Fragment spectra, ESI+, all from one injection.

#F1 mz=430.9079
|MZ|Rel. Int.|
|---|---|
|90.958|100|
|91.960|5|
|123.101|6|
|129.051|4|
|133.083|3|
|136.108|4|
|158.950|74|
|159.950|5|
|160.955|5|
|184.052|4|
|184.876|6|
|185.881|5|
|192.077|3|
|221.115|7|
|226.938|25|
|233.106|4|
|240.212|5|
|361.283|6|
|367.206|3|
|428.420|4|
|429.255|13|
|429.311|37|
Likely inorganic or metal-containing ion. Elutes at 406 s.

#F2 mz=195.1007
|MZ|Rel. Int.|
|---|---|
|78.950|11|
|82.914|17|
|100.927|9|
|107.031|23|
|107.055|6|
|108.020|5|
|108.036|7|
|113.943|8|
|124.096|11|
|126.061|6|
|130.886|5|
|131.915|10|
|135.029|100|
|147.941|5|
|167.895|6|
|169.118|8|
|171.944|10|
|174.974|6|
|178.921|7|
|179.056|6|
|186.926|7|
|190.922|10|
Tentative composition C11H15O3+. A better scan would help confirm this. Much of the strong signal is not assigned to this ion. Elutes at 118 s.

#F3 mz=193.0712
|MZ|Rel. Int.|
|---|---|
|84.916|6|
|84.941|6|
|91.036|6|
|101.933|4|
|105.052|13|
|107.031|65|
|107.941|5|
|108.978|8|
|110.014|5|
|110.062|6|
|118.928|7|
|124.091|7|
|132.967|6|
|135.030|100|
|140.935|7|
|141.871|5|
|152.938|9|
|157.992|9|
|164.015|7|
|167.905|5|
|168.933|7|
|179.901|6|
Tentative composition C7H13O6+. A better scan would help confirm this. Elutes at 151 s.
Peak assignments: 135.030: C4H7O5+ (loss of C3H6O)

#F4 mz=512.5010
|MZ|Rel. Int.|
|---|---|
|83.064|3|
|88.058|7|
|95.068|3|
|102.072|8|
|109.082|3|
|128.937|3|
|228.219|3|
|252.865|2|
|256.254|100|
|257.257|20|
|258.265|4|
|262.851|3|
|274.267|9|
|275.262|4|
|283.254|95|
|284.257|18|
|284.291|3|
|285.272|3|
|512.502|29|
Tentative composition C32H66NO3+. A better scan would help confirm this. Much of the strong signal is not assigned to this ion. Elutes at 403 s.

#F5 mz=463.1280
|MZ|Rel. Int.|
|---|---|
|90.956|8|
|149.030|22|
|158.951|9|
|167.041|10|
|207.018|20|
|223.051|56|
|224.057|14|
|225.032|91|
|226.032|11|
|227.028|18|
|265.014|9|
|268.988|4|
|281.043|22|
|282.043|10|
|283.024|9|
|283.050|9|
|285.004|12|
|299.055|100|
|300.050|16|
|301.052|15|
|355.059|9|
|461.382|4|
Tentative composition C23H22F3N2O3S+. A better scan would help confirm this. Elutes at 409 s.
Peak assignments: 167.041: C8H5F2N2+; 301.052: C14H12F3O2S+ (loss of C9H10N2O)

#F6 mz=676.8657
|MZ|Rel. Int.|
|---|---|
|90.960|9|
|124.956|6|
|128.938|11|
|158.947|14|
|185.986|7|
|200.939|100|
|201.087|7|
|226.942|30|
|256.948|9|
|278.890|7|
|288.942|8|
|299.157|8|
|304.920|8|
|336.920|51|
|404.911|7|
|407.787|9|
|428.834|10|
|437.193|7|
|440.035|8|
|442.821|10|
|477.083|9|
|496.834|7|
Likely inorganic or metal-containing ion. Elutes at 380 s.

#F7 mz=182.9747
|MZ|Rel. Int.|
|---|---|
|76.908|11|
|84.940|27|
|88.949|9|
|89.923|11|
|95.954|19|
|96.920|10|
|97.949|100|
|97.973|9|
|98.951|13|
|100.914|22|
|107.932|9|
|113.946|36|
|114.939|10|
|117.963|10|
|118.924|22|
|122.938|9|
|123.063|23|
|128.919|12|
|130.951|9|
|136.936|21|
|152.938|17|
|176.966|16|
Likely inorganic or metal-containing ion. Elutes at 116 s.

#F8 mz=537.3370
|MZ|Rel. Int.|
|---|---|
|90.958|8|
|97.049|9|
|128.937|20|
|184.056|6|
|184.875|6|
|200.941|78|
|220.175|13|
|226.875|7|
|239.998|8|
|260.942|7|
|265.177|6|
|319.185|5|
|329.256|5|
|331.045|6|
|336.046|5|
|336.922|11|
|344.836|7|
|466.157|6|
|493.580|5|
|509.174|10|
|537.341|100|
Tentative composition C28H50NaO8+. A better scan would help confirm this. Much of the strong signal is not assigned to this ion. Elutes at 382 s.

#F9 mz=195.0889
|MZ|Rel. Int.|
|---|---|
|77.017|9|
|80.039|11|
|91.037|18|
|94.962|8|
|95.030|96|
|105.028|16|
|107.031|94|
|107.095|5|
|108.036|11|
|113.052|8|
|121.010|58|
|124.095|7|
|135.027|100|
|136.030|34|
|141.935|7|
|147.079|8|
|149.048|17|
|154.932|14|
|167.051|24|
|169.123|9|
Precursor loses C2H6O to 149.048. Elutes at 320 s.

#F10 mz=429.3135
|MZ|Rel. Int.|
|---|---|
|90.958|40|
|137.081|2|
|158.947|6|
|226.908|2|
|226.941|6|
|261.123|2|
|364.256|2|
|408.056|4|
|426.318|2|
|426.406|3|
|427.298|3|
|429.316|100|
Tentative formulas, best first: C24H46O4P+, score 0.14. Elutes at 391 s.

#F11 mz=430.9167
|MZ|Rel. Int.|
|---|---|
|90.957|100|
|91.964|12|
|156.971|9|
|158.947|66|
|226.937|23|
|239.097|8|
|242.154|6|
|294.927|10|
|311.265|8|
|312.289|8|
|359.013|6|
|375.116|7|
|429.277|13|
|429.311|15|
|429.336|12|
Likely inorganic or metal-containing ion. Elutes at 386 s.

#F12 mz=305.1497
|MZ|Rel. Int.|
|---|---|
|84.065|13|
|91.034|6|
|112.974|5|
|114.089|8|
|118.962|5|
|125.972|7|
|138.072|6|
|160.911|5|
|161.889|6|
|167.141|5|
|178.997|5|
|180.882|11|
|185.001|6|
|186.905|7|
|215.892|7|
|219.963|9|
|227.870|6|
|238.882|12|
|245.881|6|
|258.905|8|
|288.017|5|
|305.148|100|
Tentative composition C16H21N2O4+. May be an in-source fragment. Elutes at 146 s.

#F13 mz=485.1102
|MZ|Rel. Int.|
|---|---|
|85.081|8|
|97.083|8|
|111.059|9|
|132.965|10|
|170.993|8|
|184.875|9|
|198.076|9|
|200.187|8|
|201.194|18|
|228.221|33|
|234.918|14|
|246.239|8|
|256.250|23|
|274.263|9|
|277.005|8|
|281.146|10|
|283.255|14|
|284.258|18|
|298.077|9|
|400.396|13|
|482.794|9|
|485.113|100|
Tentative composition C23H21F3N2NaO3S+. Another ion of the same compound would help confirm this. Much of the strong signal is not assigned to this ion. Elutes at 407 s.

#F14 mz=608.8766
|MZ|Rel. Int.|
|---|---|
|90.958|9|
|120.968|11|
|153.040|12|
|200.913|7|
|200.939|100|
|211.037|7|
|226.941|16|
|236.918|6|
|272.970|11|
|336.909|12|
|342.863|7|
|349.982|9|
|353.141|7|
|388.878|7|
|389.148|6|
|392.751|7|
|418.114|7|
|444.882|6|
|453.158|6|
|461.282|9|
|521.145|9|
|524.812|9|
Likely inorganic or metal-containing ion. Elutes at 370 s.

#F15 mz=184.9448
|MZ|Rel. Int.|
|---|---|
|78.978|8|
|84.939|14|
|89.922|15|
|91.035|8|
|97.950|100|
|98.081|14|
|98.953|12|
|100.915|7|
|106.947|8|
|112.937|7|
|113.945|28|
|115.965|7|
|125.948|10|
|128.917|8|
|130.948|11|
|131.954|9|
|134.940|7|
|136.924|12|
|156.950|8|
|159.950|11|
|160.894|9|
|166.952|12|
Likely inorganic or metal-containing ion. Elutes at 114 s.

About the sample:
MS platform: maXis
Sample: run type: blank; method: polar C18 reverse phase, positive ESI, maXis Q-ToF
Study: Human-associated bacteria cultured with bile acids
